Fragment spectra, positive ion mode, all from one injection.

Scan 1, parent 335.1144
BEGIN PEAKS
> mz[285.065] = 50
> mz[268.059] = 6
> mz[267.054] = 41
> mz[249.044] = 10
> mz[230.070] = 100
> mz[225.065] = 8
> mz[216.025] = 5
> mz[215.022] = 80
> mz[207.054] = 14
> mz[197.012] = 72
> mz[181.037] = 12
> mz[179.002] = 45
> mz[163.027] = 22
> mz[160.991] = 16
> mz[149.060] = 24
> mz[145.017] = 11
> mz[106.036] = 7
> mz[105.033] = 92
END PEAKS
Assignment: Reads as metal adduct ion. Confidence 0.66. RT 4.2 min.

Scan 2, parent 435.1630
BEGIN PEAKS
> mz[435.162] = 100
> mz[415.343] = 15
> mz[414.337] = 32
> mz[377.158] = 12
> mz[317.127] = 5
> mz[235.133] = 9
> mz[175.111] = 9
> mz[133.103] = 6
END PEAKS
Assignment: Ion formula probably C20H28NaO9+. This scan alone may not settle the call. RT 5.2 min.

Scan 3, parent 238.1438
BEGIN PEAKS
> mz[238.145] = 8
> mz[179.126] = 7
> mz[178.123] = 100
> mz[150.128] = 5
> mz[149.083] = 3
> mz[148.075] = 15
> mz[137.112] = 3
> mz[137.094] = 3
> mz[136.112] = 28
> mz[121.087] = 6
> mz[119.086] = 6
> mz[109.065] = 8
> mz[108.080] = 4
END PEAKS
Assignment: C13H20NO3+; most likely C13H19NO3 as [M+H]+. No structure assigned. Confidence 0.86. RT 5.4 min.
Annotated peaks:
- 238.145 C13H20NO3+ (precursor)
- 178.123 C11H16NO+
- 150.128 C10H16N+
- 148.075 C9H10NO+
- 136.112 C9H14N+
- 119.086 C9H11+
- 109.065 C7H9O+
- 108.080 C7H10N+

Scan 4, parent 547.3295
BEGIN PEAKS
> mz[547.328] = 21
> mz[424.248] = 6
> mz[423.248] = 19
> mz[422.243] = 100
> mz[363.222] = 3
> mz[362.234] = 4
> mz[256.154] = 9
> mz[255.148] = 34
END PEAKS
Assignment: C32H43N4O4+; most likely C32H42N4O4 as [M+H]+. No structure assigned. Likely class: Tetrapyrroles and derivatives. Confidence 0.80. RT 5.6 min.
Annotated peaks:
- 547.328 C32H43N4O4+ (precursor)
- 422.243 C25H32N3O3+
- 255.148 C16H19N2O+

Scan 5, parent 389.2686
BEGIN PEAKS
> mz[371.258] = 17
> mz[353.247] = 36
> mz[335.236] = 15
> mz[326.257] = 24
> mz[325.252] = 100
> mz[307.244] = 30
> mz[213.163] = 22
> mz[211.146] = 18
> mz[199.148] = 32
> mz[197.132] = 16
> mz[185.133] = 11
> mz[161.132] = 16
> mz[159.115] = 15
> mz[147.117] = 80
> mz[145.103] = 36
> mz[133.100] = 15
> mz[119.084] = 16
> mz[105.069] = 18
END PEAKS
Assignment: Tentatively 3,12-Diketocholanic acid, CC(CCC(=O)O)C1CCC2C3CCC4CC(=O)CCC4(C)C3CC(=O)C12C (C24H36O4, [M+H]+). Likely class: Steroids and steroid derivatives. Confidence 0.68. RT 6.2 min.
Structure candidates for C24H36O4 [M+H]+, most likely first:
- 3,12-Diketocholanic acid, CC(CCC(=O)O)C1CCC2C3CCC4CC(=O)CCC4(C)C3CC(=O)C12C, p=68%
- 7,12-Dioxo-5beta-cholan-24-oic acid, CC(CCC(=O)O)C1CCC2C3C(=O)CC4CCCCC4(C)C3CC(=O)C12C, p=3%
- none of these, p=29%
Annotated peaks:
- 371.258 C24H35O3+
- 353.247 C24H33O2+
- 335.236 C24H31O+
- 325.252 C23H33O+
- 307.244 C23H31+
- 213.163 C16H21+
- 199.148 C15H19+
- 197.132 C15H17+
- 185.133 C14H17+
- 161.132 C12H17+
- 147.117 C11H15+
- 133.100 C10H13+
- 105.069 C8H9+

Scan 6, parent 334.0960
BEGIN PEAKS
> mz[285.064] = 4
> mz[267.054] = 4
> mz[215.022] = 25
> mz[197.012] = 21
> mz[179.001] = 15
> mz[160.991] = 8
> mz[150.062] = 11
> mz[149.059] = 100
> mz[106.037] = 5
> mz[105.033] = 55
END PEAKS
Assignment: Candidate ion formulas, none certain: C15H17N3O4P+, score 0.11. RT 6.5 min.

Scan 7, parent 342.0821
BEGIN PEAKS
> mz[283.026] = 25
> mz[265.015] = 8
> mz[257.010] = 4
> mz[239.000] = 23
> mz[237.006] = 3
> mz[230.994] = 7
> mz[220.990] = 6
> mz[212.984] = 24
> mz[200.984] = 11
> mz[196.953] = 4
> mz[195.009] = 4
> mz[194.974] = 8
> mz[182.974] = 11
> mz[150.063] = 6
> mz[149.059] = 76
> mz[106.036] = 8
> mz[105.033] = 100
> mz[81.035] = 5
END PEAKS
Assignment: Reads as calcium adduct ion (CaC17H19N2OCl+). Confidence 0.55. RT 6.5 min.

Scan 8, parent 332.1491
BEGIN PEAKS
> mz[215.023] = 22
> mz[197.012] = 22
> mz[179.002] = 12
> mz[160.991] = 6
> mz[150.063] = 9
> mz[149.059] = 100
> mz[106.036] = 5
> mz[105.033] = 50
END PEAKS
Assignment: The ion is C18H22NO5+. Likely class: Benzene and substituted derivatives. This scan alone may not settle the call. Confidence 0.96. RT 6.5 min.
Annotated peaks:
- 149.059 C9H9O2+
- 105.033 C7H5O+

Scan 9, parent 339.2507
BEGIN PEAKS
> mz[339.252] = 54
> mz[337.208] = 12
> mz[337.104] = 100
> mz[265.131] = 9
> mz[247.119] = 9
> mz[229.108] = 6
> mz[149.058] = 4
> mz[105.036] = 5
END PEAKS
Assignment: Ion formula probably C18H36NaO4+. Another ion of the same compound would help confirm this. Some main peaks are unassigned, so the spectrum may be mixed. RT 6.5 min.

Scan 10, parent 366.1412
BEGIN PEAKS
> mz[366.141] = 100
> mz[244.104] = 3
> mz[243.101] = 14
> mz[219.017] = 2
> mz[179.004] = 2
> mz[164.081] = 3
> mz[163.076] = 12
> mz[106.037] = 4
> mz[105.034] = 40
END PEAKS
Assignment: Unknown. RT 7.2 min.

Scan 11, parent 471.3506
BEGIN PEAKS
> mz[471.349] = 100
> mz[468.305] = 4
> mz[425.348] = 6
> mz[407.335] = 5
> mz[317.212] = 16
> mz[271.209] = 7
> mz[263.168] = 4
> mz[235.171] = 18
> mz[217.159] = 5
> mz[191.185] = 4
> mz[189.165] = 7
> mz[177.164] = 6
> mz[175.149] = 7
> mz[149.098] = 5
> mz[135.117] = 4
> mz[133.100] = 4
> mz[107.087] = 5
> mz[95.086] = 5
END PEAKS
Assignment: The ion is C30H47O4+. This scan alone may not settle the call. RT 7.3 min.

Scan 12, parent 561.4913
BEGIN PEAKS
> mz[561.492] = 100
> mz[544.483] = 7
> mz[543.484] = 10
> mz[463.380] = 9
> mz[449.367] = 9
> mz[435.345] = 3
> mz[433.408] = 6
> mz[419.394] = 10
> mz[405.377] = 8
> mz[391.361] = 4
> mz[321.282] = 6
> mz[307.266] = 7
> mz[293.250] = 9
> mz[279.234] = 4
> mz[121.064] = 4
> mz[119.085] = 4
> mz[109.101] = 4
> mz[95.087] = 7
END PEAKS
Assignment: By mass alone: 119.085 C9H11+, 109.101 C8H13+. RT 7.3 min.

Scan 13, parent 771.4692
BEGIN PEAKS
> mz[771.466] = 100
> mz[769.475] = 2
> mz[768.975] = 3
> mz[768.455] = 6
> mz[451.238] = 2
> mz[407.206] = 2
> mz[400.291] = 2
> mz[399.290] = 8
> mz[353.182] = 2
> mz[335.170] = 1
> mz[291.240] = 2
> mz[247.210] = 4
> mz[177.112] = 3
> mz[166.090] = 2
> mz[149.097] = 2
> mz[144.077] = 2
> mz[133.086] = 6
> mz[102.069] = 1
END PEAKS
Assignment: By mass alone: 149.097 C10H13O+, 133.086 C6H13O3+. Possible markers: 133.086 (polyethylene glycol unit). RT 7.4 min.

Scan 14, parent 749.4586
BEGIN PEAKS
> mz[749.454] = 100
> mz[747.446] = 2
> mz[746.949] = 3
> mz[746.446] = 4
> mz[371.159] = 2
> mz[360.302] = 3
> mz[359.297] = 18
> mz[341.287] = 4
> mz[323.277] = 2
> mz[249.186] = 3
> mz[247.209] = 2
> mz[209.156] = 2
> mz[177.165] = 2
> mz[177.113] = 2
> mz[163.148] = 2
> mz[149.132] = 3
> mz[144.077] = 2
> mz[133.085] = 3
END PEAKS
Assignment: By mass alone: 163.148 C12H19+, 149.132 C11H17+. RT 7.4 min.

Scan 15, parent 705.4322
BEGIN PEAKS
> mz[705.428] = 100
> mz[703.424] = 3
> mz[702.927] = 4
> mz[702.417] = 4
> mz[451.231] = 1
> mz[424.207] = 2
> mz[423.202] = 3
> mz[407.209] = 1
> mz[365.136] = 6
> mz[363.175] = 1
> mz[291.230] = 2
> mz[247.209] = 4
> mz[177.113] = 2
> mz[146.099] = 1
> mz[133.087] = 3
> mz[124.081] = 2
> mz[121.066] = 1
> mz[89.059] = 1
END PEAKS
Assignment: By mass alone: 133.087 C6H13O3+, 89.059 C4H9O2+. Possible markers: 133.087 (polyethylene glycol unit), 89.059 (polyethylene glycol unit). RT 7.4 min.

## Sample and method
Organism or sample type: Homo sapiens
Mass spectrometer: maXis
Preparation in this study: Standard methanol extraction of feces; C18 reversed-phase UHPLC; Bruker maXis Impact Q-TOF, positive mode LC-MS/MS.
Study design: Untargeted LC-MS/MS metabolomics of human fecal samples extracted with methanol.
Material: feces
Method: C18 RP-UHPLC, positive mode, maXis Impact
Extract: methanol
Dataset: DDW fecal samples
MassIVE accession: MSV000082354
